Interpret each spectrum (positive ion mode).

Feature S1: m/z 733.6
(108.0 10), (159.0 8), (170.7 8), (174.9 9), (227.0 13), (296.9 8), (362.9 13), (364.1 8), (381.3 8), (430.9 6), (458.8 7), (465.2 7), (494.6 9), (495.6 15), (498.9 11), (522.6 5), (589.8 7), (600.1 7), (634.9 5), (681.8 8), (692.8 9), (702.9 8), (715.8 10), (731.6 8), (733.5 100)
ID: Ion formula probably C40H79NO8P+. What was isolated is the M+1 isotope of that ion. Retention time: 10.3 min.

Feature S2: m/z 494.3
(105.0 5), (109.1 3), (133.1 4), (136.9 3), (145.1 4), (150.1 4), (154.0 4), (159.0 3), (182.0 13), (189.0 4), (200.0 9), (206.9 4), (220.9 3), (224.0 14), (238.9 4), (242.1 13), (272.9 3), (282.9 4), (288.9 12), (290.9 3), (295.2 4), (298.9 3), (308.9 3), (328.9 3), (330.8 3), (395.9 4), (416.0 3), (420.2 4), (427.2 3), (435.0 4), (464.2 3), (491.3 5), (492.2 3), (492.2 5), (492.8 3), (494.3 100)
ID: Ion formula probably C24H40N5O6+. The call may need more than this one scan. Retention time: 6.5 min.

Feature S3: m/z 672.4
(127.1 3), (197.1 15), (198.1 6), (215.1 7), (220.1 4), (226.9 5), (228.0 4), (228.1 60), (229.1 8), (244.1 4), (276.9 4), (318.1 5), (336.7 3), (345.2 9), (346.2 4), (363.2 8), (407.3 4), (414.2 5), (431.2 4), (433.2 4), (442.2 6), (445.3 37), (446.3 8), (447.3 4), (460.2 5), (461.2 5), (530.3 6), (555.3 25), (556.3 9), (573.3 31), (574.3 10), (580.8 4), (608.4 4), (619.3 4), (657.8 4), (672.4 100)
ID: Tentatively palmyramide A, CCCC1OC(=O)C(C(C)C)N=C(O)C(C(C)C)N(C)C(=O)C2CCCN2C(=O)C(Cc2ccccc2)OC(=O)C(C)OC(=O)C1(C)C (C36H53N3O9, [M+H]+). Class: Peptidomimetics. A better scan would help confirm this. Retention time: 6.7 min.
Structure candidates for C36H53N3O9 [M+H]+, most likely first: palmyramide A, CCCC1OC(=O)C(C(C)C)N=C(O)C(C(C)C)N(C)C(=O)C2CCCN2C(=O)C(Cc2ccccc2)OC(=O)C(C)OC(=O)C1(C)C: 0.57; not listed: 0.43

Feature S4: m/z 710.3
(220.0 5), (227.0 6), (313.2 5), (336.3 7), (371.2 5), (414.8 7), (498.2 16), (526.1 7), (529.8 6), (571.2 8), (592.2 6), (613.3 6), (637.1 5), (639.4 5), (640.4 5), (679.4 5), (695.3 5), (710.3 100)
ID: Tentatively palmyramide A, CCCC1OC(=O)C(C(C)C)N=C(O)C(C(C)C)N(C)C(=O)C2CCCN2C(=O)C(Cc2ccccc2)OC(=O)C(C)OC(=O)C1(C)C or a related isomer (C36H53N3O9, [M+K]+). This ion alone may not settle the call. Retention time: 6.7 min.

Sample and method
Organism or sample type: Cyanobacteria
MS platform: maXis
Preparation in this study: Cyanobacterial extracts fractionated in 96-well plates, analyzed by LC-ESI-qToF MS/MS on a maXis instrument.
Method: LC-ESI-qToF MS/MS, maXis
Dataset: Cyanobacteria
Repository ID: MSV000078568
